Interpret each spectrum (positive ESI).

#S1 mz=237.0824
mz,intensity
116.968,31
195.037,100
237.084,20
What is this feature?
Probably not a sample metabolite as such: calcium adduct ion, CaC8H21O3S+. (p = 0.93). RT 424 s.

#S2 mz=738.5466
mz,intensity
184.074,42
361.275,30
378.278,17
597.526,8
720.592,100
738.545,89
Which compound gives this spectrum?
Best ion formula, uncertain: C42H77NO7P+. A better scan would help confirm this. RT 422 s.

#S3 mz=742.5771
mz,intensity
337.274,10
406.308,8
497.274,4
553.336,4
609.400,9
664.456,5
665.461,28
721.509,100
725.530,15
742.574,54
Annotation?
Best ion formula, uncertain: C42H81NO7P+. Much of the strong signal is not assigned to this ion. RT 453 s.

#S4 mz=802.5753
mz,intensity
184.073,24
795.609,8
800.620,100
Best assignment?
Best ion formula, uncertain: C47H81NO7P+. A better scan would help confirm this. Much of the strong signal is not assigned to this ion. RT 435 s.

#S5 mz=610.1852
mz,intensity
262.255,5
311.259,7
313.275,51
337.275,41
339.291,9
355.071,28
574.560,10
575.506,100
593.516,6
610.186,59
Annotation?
Reads as siloxane background ion. A better scan would help confirm this. (p = 0.93). RT 452 s.

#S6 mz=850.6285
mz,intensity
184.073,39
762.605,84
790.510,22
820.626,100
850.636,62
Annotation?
Best ion formula, uncertain: C49H89NO8P+. RT 436 s.
Peak assignments: 850.636 C49H89NO8P+ precursor; 820.626 C48H87NO7P+ loss of CH2O; 184.073 C5H15NO4P+

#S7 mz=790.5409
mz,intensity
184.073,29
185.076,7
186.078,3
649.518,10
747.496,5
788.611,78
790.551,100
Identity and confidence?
Composition C45H77NO8P+; not identified further. A better scan would help confirm this. RT 420 s.

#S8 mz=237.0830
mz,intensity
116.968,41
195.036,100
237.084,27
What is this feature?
Probably not a sample metabolite as such: calcium adduct ion, CaC8H21O3S+. (p = 0.93). RT 454 s.

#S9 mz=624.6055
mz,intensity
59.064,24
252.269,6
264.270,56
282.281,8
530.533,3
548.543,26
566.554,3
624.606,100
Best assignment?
Reads as inorganic or metal-containing ion. A better scan would help confirm this. (p = 0.78). RT 442 s.

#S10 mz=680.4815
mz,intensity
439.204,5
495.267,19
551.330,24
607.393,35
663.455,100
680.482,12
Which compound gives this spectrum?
Likely Tris(2,4-di-tert-butylphenyl)phosphate, CC(C)(C)c1ccc(OP(=O)(Oc2ccc(C(C)(C)C)cc2C(C)(C)C)Oc2ccc(C(C)(C)C)cc2C(C)(C)C)c(C(C)(C)C)c1 (C42H63O4P, [M+NH4]+). (p = 0.73). RT 456 s.
Ranked candidates for C42H63O4P [M+NH4]+: Tris(2,4-di-tert-butylphenyl)phosphate, CC(C)(C)c1ccc(OP(=O)(Oc2ccc(C(C)(C)C)cc2C(C)(C)C)Oc2ccc(C(C)(C)C)cc2C(C)(C)C)c(C(C)(C)C)c1 (0.73); tris(3,5-ditert-butylphenyl) phosphate, CC(C)(C)c1cc(OP(=O)(Oc2cc(C(C)(C)C)cc(C(C)(C)C)c2)Oc2cc(C(C)(C)C)cc(C(C)(C)C)c2)cc(C(C)(C)C)c1 (0.04); not listed (0.23)
Peak assignments: 680.482 C42H67NO4P+ precursor; 663.455 C42H64O4P+ loss of NH3; 607.393 C38H56O4P+ loss of C4H11N; 551.330 C34H48O4P+; 495.267 C30H40O4P+; 439.204 C26H32O4P+

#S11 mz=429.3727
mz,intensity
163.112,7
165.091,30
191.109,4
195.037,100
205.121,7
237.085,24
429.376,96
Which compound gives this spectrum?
Composition C29H49O2+; not identified further. A better scan would help confirm this. RT 424 s.

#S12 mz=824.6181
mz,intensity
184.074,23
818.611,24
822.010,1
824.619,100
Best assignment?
Composition C47H87NO8P+; not identified further. RT 426 s.

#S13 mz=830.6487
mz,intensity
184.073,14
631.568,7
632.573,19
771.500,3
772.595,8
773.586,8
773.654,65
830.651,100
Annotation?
Likely the lipid HexCer 42:3;O2 (C48H89NO8, [M+Na]+). This ion alone may not settle the call. (p = 0.84). RT 451 s.
Peak assignments: 830.651 C48H89NNaO8+ precursor; 184.073 C10H11NNaO+

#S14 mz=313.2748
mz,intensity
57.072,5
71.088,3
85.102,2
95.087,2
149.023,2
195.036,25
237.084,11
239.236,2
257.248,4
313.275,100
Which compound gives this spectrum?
Best ion formula, uncertain: C19H37O3+. May be an in-source fragment. RT 454 s.

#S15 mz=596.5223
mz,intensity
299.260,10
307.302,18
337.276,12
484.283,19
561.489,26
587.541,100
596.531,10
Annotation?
Best ion formula, uncertain: C36H70NO5+. A better scan would help confirm this. Much of the strong signal is not assigned to this ion. RT 440 s.

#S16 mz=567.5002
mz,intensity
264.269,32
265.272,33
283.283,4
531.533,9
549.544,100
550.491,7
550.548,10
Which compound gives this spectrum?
Composition C35H67O5+; not identified further. A better scan would help confirm this. Much of the strong signal is not assigned to this ion. RT 447 s.

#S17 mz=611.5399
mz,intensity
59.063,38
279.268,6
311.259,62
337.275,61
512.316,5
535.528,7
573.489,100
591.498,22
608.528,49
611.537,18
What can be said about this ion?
Reads as inorganic or metal-containing ion. A better scan would help confirm this. (p = 0.78). RT 427 s.

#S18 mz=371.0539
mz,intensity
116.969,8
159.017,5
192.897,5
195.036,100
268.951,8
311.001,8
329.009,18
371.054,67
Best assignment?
Reads as metal adduct ion. (p = 0.78). RT 452 s.

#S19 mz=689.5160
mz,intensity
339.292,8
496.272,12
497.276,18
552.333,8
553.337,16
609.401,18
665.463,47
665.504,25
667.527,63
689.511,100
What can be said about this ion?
Best ion formula, uncertain: C43H70NaO5+. This ion alone may not settle the call. Much of the strong signal is not assigned to this ion. RT 453 s.

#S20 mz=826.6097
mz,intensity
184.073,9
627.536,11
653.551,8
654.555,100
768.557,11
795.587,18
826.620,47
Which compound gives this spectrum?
Best ion formula, uncertain: C47H87NO8P+. The selected precursor is its M+2 isotope peak. (p = 0.52). RT 420 s.

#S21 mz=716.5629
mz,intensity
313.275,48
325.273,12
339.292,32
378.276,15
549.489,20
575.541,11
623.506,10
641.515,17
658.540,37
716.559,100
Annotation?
Likely formula C40H78NO7P ([M+H]+, ion C40H79NO7P+). (p = 0.87). RT 448 s.
Peak assignments: 716.559 C40H79NO7P+ precursor; 575.541 C38H71O3+; 549.489 C35H65O4+; 378.276 C23H38O4+•; 339.292 C21H39O3+; 325.273 C20H37O3+; 313.275 C19H37O3+

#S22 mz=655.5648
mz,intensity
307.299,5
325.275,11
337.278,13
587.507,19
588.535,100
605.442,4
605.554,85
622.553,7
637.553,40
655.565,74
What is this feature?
Reads as inorganic or metal-containing ion. (p = 0.65). RT 445 s.

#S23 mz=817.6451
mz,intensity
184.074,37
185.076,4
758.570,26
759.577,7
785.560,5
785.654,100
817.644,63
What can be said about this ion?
Best ion formula, uncertain: C45H90N2O8P+. This ion alone may not settle the call. RT 443 s.

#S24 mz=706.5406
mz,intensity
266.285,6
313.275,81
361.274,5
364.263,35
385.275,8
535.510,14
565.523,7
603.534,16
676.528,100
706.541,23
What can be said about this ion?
Best ion formula, uncertain: C38H77NO8P+. (p = 0.70). RT 422 s.
Peak assignments: 706.541 C38H77NO8P+ precursor; 676.528 C37H75NO7P+ loss of CH2O; 565.523 C36H69O4+; 535.510 C35H67O3+; 385.275 C25H37O3+; 361.274 C23H37O3+; 313.275 C19H37O3+; 266.285 C18H36N+

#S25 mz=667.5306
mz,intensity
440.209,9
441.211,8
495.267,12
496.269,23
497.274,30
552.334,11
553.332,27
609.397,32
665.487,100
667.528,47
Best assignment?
Best ion formula, uncertain: C43H71O5+. Much of the strong signal is not assigned to this ion. RT 452 s.

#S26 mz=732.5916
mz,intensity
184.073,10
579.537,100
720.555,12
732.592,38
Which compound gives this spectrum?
Likely the lipid PE O-36:1 (C41H82NO7P, [M+H]+). A better scan would help confirm this. (p = 0.79). RT 437 s.
Peak assignments: 732.592 C41H83NO7P+ precursor; 579.537 C37H71O4+; 184.073 C5H15NO4P+

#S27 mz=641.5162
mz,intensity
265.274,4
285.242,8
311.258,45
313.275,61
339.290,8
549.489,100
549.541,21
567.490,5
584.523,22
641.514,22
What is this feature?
Best ion formula, uncertain: C41H69O5+. RT 447 s.
Peak assignments: 641.514 C41H69O5+ precursor; 549.489 C35H65O4+ loss of C6H4O; 339.290 C21H39O3+; 313.275 C19H37O3+; 311.258 C19H35O3+

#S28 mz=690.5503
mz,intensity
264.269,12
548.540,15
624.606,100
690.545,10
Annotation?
Reads as inorganic or metal-containing ion. (p = 0.65). RT 442 s.

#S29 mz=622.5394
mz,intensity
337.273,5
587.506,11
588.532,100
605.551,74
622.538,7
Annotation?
Reads as inorganic or metal-containing ion. (p = 0.65). RT 445 s.

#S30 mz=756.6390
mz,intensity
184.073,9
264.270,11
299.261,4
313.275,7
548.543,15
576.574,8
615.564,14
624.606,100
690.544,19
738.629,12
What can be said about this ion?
Likely the lipid HexCer 38:1;O2 (C44H85NO8, [M+H]+). (p = 0.89). RT 442 s.
Peak assignments: 738.629 C44H84NO7+ loss of H2O; 576.574 C38H74NO2+; 548.543 C36H70NO2+; 313.275 C19H37O3+; 264.270 C18H34N+

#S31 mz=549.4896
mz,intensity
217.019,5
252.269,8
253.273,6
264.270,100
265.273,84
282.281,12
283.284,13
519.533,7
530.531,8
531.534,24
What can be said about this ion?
Best ion formula, uncertain: C35H65O4+. This ion alone may not settle the call. RT 447 s.

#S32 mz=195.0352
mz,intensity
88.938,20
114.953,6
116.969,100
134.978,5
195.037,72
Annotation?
Reads as inorganic or metal-containing ion. (p = 0.80). RT 424 s.

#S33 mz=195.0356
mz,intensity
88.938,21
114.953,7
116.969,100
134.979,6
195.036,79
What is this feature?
Reads as inorganic or metal-containing ion. (p = 0.80). RT 444 s.

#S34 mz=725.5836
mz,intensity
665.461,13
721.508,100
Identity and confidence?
Composition C45H77N2O5+; not identified further. This ion alone may not settle the call. Much of the strong signal is not assigned to this ion. RT 453 s.

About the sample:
Source: Rattus norvegicus
Preparation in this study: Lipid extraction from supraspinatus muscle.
Material: supraspinatus muscle
Setting: right shoulder
Health: rotator cuff tear
Time: 10 days after surgery
Dataset: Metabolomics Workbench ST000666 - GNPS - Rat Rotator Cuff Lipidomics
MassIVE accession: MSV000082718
